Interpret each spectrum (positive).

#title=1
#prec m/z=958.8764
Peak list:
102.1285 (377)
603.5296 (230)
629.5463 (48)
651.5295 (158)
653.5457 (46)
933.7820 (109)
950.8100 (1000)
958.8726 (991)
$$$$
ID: Ion formula probably C61H116NO6+. Retention 10.5 min.

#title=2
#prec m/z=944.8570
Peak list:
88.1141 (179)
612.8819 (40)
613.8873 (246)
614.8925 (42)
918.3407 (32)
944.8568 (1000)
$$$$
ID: Composition C60H114NO6+; not identified further. A better scan would help confirm this. Retention 10.5 min.

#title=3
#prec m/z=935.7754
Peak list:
59.0629 (96)
597.4843 (172)
599.4985 (168)
601.5095 (55)
625.5076 (62)
877.7249 (91) C57H97O6+ (C2H6N2 lost)
894.7487 (235) C57H100NO6+ (C2H3N lost)
905.7439 (62)
922.7750 (1000) C58H102N2O6+•
935.7758 (648) precursor
$$$$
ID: Ion formula probably C59H103N2O6+. This ion alone may not settle the call. (p = 0.79). Retention 10.0 min.

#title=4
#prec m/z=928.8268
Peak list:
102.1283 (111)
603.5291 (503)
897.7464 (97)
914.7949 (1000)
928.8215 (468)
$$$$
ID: Ion formula probably C59H110NO6+. A better scan would help confirm this. Retention 10.0 min.

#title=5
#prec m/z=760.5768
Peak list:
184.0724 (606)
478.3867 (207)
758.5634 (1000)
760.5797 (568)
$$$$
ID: Composition C42H83NO8P+; not identified further. Retention 9.9 min.

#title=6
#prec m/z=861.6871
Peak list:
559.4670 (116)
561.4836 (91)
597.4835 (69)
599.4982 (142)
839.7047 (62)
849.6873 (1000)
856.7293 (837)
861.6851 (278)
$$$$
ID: Ion formula probably C54H94NaO6+. Retention 10.0 min.

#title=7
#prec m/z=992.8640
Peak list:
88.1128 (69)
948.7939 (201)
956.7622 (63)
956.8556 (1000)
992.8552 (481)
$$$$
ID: Ion formula probably C64H114NO6+. A better scan would help confirm this. Retention 10.3 min.

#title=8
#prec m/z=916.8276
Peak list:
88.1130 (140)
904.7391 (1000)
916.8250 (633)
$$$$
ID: Ion formula probably C58H110NO6+. Much of the strong signal is not assigned to this ion. Retention 10.3 min.

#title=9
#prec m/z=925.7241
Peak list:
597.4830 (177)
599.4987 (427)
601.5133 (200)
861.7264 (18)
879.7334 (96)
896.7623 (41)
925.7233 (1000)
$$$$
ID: Ion formula probably C59H98NaO6+. Retention 10.1 min.

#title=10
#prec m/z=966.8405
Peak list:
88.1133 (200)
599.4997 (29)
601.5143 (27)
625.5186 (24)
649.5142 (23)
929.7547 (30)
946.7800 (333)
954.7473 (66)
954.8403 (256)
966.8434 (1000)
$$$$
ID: Ion formula probably C62H112NO6+. A better scan would help confirm this. Retention 10.1 min.

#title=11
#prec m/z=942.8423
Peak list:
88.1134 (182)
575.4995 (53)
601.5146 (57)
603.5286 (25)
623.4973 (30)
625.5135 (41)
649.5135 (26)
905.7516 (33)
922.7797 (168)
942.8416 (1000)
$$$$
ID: Composition C60H112NO6+; not identified further. Retention 10.3 min.

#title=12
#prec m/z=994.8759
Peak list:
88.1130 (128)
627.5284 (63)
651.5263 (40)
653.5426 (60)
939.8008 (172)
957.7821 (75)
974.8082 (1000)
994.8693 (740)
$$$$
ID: Ion formula probably C64H116NO6+. A better scan would help confirm this. Much of the strong signal is not assigned to this ion. Retention 10.4 min.

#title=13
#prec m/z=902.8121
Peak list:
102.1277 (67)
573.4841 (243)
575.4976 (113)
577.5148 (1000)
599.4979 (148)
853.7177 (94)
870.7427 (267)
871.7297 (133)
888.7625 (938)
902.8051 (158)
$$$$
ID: Ion formula probably C57H108NO6+. Retention 10.0 min.

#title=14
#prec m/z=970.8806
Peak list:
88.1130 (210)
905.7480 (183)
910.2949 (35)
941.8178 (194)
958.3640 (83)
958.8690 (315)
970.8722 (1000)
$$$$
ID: Ion formula probably C62H116NO6+. A better scan would help confirm this. Retention 10.6 min.

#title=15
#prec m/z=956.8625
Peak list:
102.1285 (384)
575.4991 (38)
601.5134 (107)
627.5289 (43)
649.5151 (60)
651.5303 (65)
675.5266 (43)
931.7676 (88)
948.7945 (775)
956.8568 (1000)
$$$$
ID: Composition C61H114NO6+; not identified further. Retention 10.3 min.

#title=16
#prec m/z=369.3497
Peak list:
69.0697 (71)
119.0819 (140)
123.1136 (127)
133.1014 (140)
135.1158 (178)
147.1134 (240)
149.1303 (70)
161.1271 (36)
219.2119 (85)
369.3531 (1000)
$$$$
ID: Composition C27H45+; not identified further. Possibly formed in the source. Retention 10.4 min.

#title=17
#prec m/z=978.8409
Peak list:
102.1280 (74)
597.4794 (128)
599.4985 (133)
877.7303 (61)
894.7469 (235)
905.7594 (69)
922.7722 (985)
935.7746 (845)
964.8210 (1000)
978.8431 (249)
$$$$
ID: Ion formula probably C63H112NO6+. A better scan would help confirm this. Much of the strong signal is not assigned to this ion. Retention 10.0 min.

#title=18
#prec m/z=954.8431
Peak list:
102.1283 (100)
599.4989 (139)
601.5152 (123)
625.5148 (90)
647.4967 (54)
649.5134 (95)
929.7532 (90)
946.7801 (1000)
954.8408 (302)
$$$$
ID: Ion formula probably C61H112NO6+. A better scan would help confirm this. Much of the strong signal is not assigned to this ion. Retention 10.1 min.

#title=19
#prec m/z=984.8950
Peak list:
102.1281 (123)
905.7495 (81)
941.8196 (92)
958.3700 (43)
958.8696 (105) C61H116NO6+ (C2H2 lost)
970.8715 (1000) C62H116NO6+ (CH2 lost)
984.8863 (406) precursor
$$$$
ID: Ion formula probably C63H118NO6+. (p = 0.81). Retention 10.6 min.

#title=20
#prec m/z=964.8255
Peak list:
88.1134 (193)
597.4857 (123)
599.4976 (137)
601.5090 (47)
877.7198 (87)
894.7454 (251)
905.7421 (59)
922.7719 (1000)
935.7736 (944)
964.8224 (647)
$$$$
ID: Ion formula probably C62H110NO6+. A better scan would help confirm this. Much of the strong signal is not assigned to this ion. Retention 10.0 min.

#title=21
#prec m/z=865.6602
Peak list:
481.4236 (69) C30H57O4+
507.4348 (99)
509.4513 (69) C32H61O4+
521.4513 (83) C33H61O4+
535.4694 (88) C34H63O4+
563.4932 (59) C38H68K+
577.5254 (50)
780.5449 (183)
780.7009 (445) C52H92O4+•
865.6627 (1000) precursor
$$$$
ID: Ion formula probably C53H94KO6+. Retention 10.0 min.

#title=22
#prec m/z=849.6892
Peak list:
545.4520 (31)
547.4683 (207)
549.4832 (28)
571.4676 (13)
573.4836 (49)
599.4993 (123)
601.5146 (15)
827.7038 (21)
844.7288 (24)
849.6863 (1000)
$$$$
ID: Ion formula probably C53H94NaO6+. (p = 0.67). Retention 10.0 min.

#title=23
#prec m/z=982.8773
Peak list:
102.1283 (166)
903.7333 (137)
968.8575 (1000) C62H114NO6+ (CH2 lost)
982.8734 (533) precursor
$$$$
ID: Ion formula probably C63H116NO6+. A better scan would help confirm this. (p = 0.89). Retention 10.3 min.

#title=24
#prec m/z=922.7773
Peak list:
573.4835 (131) C37H65O4+
595.4661 (109) C39H63O4+
597.4844 (508) C39H65O4+
599.4999 (470) C39H67O4+
601.5131 (101) C39H69O4+
623.4975 (48) C41H67O4+
877.7217 (193) C57H97O6+ (C2H7N lost)
894.7496 (539) C57H100NO6+ (C2H4 lost)
905.7437 (48)
922.7756 (1000) precursor
$$$$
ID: Ion formula probably C59H104NO6+. (p = 0.83). Retention 10.0 min.

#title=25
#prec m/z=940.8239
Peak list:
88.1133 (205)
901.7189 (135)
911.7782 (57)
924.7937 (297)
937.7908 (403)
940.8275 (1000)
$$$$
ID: Ion formula probably C60H110NO6+. A better scan would help confirm this. Retention 10.1 min.

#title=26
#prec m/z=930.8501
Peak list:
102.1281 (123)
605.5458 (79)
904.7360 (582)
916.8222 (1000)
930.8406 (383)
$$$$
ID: Composition C59H112NO6+; not identified further. A better scan would help confirm this. Much of the strong signal is not assigned to this ion. Retention 10.3 min.

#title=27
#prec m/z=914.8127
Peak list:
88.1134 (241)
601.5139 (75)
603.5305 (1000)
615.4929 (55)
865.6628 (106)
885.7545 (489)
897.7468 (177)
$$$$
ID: Ion formula probably C58H108NO6+. A better scan would help confirm this. Retention 10.0 min.

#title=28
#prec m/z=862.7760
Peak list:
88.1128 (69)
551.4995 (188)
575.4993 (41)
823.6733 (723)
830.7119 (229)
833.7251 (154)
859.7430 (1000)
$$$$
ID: Ion formula probably C54H104NO6+. A better scan would help confirm this. Much of the strong signal is not assigned to this ion. Retention 10.0 min.

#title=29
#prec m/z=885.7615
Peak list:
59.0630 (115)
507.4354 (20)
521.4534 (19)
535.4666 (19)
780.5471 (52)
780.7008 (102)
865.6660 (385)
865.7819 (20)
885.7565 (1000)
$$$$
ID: Ion formula probably C55H101N2O6+. This ion alone may not settle the call. Retention 10.0 min.

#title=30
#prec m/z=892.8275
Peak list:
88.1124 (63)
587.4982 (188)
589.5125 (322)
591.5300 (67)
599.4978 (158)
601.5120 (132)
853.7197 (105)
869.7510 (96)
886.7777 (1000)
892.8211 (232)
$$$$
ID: Ion formula probably C56H110NO6+. A better scan would help confirm this. Much of the strong signal is not assigned to this ion. Retention 10.4 min.

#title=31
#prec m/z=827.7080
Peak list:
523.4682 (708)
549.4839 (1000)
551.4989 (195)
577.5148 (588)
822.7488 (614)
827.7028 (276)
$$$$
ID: Ion formula probably C51H96NaO6+. (p = 0.58). Retention 10.4 min.

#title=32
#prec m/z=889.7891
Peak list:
575.4984 (726)
576.5030 (900)
577.5143 (664)
578.5176 (845)
601.5145 (686)
602.5178 (1000)
603.5284 (70)
604.5317 (107) C38H70NO4+
875.7809 (68) C54H103N2O6+ (CH2 lost)
889.7911 (497) precursor
$$$$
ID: Ion formula probably C55H105N2O6+. This ion alone may not settle the call. (p = 0.70). Retention 10.5 min.

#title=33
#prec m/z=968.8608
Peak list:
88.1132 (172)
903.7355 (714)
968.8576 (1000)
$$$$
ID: Ion formula probably C62H114NO6+. A better scan would help confirm this. Retention 10.3 min.

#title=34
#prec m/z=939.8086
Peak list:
59.0629 (103)
561.4844 (38)
563.4974 (47) C31H67N2O6+
860.7633 (176) C54H102NO6+ (C5H5N lost)
866.7182 (252) C55H96NO6+ (C4H11N lost)
866.8052 (62)
895.7013 (192)
895.8329 (85)
896.7607 (80) C57H102NO6+ (C2H5N lost)
939.8033 (1000) precursor
$$$$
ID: Ion formula probably C59H107N2O6+. This ion alone may not settle the call. (p = 0.81). Retention 10.4 min.

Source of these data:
Organism or sample type: Homo sapiens
Material: plasma
Data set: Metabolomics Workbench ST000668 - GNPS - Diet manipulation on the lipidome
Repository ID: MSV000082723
